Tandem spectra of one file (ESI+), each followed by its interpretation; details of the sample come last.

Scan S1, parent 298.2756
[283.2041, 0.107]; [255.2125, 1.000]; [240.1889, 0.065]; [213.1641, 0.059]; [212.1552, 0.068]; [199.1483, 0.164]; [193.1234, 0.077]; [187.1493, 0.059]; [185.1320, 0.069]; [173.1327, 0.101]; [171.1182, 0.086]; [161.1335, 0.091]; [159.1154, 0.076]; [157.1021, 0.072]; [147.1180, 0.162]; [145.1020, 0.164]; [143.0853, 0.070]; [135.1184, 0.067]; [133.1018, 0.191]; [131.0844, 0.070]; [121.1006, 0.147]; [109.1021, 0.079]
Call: The ion is C18H36NO2+. This scan alone may not settle the call. Some main peaks are unassigned, so the spectrum may be mixed. RT 6.4 min.

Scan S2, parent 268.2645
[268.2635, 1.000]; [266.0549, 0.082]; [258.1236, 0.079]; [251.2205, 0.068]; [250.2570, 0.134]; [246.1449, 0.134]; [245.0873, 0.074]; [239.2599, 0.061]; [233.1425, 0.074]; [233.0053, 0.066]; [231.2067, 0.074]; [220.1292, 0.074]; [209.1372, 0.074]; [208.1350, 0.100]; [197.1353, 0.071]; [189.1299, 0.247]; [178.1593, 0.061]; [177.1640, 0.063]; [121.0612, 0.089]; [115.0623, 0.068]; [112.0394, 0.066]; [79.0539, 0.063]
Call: The ion is C17H34NO+. This scan alone may not settle the call. RT 6.5 min.

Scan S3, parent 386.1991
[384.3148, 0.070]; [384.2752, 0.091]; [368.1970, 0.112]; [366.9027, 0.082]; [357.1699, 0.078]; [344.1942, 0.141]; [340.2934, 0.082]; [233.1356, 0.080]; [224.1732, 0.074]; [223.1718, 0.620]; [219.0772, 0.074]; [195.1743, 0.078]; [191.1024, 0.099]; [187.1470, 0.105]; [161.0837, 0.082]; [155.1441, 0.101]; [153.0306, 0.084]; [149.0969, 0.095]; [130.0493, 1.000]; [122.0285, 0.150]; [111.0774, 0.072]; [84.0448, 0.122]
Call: Ion formula probably C19H32NO5S+. Class: Carboxylic acids and derivatives. RT 6.5 min.
Assigned peaks: 84.0448 C4H6NO+ | 130.0493 C5H8NO3+ | 149.0969 C10H13O+ | 155.1441 C10H19O+ | 195.1743 C13H23O+ | 233.1356 C15H21S+

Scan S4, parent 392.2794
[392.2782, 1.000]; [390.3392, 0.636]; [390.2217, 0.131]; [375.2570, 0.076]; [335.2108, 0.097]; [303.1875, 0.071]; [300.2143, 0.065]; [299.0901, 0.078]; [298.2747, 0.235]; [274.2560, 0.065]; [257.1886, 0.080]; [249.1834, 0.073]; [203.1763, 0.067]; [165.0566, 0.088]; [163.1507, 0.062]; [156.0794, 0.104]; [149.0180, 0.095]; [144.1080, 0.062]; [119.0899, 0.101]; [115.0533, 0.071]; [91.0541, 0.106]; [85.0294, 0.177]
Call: Ion formula probably C21H39NNaO4+. Another ion of the same compound would help confirm this. RT 6.5 min.

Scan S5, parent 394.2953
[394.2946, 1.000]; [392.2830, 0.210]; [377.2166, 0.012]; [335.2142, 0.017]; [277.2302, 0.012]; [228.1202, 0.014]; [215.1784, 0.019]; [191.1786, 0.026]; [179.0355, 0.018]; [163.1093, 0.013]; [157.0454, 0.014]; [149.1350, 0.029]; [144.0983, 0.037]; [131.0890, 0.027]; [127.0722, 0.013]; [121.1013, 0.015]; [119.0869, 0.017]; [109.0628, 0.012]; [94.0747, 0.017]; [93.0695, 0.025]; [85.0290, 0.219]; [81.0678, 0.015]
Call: The ion is C23H40NO4+. This scan alone may not settle the call. RT 6.6 min.

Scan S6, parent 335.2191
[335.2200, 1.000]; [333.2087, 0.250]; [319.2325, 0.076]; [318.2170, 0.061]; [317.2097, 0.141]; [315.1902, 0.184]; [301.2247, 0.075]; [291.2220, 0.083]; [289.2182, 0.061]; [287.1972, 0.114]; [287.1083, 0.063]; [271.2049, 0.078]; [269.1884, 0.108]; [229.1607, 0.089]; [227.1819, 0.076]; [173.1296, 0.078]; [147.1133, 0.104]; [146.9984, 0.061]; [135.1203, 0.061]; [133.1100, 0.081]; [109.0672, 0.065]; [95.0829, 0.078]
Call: Ion formula probably C18H32NaO4+. RT 6.6 min.

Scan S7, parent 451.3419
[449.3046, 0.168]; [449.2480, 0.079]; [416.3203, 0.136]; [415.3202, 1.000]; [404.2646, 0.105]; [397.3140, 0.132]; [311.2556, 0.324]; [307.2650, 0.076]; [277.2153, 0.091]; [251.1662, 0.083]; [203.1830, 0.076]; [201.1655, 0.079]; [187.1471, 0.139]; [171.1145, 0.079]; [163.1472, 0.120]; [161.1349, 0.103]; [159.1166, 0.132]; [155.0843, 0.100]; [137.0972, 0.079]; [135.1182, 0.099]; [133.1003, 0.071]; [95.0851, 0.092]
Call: Ion formula probably C27H47O5+. Class: Steroids and steroid derivatives. RT 6.6 min.
Ranked candidates for C27H46O5 [M+H]+: COCCOC(=O)CCC(C)C1CCC2C3C(O)CC4CC(O)CCC4(C)C3CCC12C (0.09) | CC(CCCC(O)(C(=O)O)C(O)O)C1CCC2C3CCC4CCCCC4(C)C3CCC12C (0.03) | something else (0.88)
Assigned peaks: 95.0851 C7H11+ | 133.1003 C10H13+ | 159.1166 C12H15+ | 163.1472 C12H19+ | 187.1471 C14H19+ | 277.2153 C18H29O2+ | 307.2650 C20H35O2+ | 415.3202 C27H43O3+

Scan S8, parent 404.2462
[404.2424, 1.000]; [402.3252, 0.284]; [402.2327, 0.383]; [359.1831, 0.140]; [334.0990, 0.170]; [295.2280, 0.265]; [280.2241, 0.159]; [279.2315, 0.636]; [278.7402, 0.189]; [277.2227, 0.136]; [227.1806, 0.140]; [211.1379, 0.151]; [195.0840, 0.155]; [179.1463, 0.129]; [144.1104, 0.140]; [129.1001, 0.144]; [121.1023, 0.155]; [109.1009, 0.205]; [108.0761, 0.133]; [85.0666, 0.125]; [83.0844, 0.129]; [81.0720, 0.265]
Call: Low-mass fragments fit 109.1009 C8H13+. Formula: undetermined. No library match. RT 6.7 min.

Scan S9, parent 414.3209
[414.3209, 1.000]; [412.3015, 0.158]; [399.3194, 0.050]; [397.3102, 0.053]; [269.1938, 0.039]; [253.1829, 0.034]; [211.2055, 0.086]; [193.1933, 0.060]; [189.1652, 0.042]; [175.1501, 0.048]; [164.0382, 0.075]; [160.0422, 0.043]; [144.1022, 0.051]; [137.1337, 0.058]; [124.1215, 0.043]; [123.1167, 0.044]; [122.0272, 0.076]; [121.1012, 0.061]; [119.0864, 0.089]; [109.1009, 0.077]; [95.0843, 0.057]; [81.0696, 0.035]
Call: Ion formula probably C23H44NO5+. This scan alone may not settle the call. RT 6.7 min.

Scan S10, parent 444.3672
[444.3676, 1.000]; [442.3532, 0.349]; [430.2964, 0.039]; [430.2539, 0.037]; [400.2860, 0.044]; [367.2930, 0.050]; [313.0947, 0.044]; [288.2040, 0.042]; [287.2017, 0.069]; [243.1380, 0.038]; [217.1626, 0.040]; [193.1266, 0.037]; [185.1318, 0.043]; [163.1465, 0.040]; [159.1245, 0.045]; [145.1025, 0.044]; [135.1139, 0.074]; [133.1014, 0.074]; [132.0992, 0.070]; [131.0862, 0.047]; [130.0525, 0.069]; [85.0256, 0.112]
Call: Ion formula probably C25H50NO5+. This scan alone may not settle the call. RT 6.7 min.

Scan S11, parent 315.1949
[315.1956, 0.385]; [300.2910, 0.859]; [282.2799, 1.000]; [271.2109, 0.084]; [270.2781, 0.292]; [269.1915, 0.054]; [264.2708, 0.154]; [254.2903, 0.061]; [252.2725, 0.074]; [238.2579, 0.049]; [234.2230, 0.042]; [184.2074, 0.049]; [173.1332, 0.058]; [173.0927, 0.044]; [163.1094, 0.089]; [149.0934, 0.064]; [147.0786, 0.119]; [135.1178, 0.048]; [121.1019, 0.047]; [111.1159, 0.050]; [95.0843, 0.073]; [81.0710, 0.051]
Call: Ion formula probably C20H27O3+. This scan alone may not settle the call. Some main peaks are unassigned, so the spectrum may be mixed. RT 6.7 min.

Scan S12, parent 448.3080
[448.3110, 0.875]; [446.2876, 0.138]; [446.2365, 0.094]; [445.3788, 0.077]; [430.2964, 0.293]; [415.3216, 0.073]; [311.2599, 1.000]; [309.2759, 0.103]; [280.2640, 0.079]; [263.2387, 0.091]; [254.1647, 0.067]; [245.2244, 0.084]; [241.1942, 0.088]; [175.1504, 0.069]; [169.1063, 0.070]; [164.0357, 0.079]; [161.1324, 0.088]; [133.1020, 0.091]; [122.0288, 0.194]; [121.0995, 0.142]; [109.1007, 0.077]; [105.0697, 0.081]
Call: Losses from the precursor: H2O to 430.2964. Low-mass fragments fit 161.1324 C12H17+, 133.1020 C10H13+, 109.1007 C8H13+, 105.0697 C8H9+. Ranked ion formulas (unconfirmed): C25H43N3O2P+ 0.09. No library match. RT 6.7 min.

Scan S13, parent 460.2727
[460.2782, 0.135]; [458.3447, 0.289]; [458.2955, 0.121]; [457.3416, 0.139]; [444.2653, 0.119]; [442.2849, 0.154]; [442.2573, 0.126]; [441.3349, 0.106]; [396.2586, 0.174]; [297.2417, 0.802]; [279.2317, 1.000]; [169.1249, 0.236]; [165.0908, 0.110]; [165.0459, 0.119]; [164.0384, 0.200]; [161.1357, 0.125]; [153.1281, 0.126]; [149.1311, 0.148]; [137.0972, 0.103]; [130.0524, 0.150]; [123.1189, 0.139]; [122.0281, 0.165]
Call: Ion formula probably C23H42NO6S+. RT 6.7 min.
Assigned peaks: 122.0281 C3H8NO2S+ | 153.1281 C10H17O+ | 161.1357 C9H21S+ | 164.0384 C5H10NO3S+ | 165.0908 C10H13O2+ | 279.2317 C18H31O2+ | 297.2417 C18H33O3+ | 396.2586 C22H38NO3S+ | 460.2782 C23H42NO6S+ (precursor)

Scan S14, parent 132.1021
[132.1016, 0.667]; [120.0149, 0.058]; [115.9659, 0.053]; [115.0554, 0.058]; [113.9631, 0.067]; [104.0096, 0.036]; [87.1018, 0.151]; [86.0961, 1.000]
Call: [M+H]+ of C6H13NO2; a weak lead is Leucine, CC(C)CC(N)C(=O)O or something close to it. Class: Carboxylic acids and derivatives. This scan alone may not settle the call. RT 6.8 min.
Ranked candidates for C6H13NO2 [M+H]+: Leucine, CC(C)CC(N)C(=O)O (0.57) | Isoleucine, CCC(C)C(N)C(=O)O (0.06) | something else (0.37)
Assigned peaks: 86.0961 C5H12N+ | 132.1016 C6H14NO2+ (precursor)

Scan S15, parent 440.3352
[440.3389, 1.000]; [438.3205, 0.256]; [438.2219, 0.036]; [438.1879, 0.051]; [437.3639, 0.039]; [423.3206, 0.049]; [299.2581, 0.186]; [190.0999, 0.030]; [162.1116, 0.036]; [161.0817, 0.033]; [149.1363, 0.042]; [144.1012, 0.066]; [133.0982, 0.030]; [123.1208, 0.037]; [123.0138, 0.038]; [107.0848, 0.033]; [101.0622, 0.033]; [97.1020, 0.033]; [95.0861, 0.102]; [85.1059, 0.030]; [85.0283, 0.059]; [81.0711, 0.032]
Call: Ion formula probably C25H46NO5+. This scan alone may not settle the call. RT 6.8 min.

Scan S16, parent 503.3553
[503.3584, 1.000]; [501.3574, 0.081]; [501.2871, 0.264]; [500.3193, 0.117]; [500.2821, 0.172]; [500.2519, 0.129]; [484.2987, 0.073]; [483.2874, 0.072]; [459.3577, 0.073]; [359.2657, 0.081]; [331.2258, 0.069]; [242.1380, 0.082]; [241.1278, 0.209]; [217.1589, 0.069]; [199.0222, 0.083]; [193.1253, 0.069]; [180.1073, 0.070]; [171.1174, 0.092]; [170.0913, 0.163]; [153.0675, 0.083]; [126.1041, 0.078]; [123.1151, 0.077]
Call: Low-mass fragments fit 171.1174 C13H15+. Formula: undetermined. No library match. RT 6.8 min.

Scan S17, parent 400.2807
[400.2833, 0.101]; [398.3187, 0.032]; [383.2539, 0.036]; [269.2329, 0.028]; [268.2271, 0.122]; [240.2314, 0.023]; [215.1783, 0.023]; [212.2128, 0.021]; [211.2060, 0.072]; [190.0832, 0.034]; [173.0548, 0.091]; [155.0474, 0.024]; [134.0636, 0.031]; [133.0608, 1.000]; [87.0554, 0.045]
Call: Likely CCCCCCCCCCCCCC(=O)NCC(=O)NC(CC(N)=O)C(=O)O or a close isomer (C20H37N3O5, [M+H]+). Class: Carboxylic acids and derivatives. RT 6.8 min.
Ranked candidates for C20H37N3O5 [M+H]+: CCCCCCCCCCCCCC(=O)NCC(=O)NC(CC(N)=O)C(=O)O (0.70) | something else (0.30)
Assigned peaks: 87.0554 C3H7N2O+ | 133.0608 C4H9N2O3+ | 173.0548 C6H9N2O4+ | 211.2060 C14H27O+ | 268.2271 C16H30NO2+ | 400.2833 C20H38N3O5+ (precursor)

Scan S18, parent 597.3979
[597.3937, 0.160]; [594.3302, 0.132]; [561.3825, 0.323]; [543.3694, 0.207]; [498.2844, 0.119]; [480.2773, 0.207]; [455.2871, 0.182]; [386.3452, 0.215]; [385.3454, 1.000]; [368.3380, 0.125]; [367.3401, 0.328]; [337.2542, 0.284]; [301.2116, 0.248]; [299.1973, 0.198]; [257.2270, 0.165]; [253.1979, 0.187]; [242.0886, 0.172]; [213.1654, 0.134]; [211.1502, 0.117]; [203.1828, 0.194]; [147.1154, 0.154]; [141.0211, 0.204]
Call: The ion is C33H57O9+. This scan alone may not settle the call. RT 6.9 min.

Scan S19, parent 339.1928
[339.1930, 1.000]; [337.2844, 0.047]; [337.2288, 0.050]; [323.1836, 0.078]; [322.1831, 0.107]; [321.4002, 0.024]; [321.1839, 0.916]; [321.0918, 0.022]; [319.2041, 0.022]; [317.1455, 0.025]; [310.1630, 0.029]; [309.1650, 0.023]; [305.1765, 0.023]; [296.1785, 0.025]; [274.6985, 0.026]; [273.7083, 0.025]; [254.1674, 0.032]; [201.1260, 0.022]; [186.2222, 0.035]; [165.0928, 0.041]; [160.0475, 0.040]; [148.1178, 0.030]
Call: Ion C20H28NaO3+, likely [M+Na]+ of C20H28O3; structure open. Class: Prenol lipids. RT 6.9 min.
Ranked candidates for C20H28O3 [M+Na]+: CC(C)(O)c1ccc2c(c1)CCC1C(C)(C(=O)O)CCCC21C (0.25) | something else (0.75)
Assigned peaks: 321.1839 C20H26NaO2+ | 339.1930 C20H28NaO3+ (precursor)

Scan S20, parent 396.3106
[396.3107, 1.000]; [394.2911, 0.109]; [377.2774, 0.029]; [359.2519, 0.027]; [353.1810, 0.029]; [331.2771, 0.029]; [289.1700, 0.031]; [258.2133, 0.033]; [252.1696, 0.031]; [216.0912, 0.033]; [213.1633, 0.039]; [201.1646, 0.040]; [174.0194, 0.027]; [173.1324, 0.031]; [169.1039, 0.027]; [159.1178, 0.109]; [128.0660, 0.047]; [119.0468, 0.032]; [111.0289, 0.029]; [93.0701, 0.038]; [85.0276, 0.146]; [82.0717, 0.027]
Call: Ion formula probably C23H42NO4+. RT 7.0 min.

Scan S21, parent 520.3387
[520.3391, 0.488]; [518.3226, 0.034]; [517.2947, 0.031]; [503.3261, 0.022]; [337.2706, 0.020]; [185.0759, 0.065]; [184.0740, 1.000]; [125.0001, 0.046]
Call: Ion C26H51NO7P+, likely [M+H]+ of C26H50NO7P; structure open. Class: Glycerophospholipids. RT 7.0 min.
Assigned peaks: 125.0001 C2H6O4P+ | 184.0740 C5H15NO4P+ | 520.3391 C26H51NO7P+ (precursor)

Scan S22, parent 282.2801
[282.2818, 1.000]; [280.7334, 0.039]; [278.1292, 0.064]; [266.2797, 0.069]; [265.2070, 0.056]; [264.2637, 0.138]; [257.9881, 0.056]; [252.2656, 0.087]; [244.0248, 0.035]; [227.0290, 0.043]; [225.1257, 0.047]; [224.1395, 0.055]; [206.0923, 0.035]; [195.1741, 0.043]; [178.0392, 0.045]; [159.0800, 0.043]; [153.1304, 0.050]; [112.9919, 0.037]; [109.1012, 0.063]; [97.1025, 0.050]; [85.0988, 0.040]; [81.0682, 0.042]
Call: Low-mass fragments fit 109.1012 C8H13+. Formula: undetermined. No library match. RT 7.1 min.

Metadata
Organism: Mus musculus
Mass spectrometer: maXis
Preparation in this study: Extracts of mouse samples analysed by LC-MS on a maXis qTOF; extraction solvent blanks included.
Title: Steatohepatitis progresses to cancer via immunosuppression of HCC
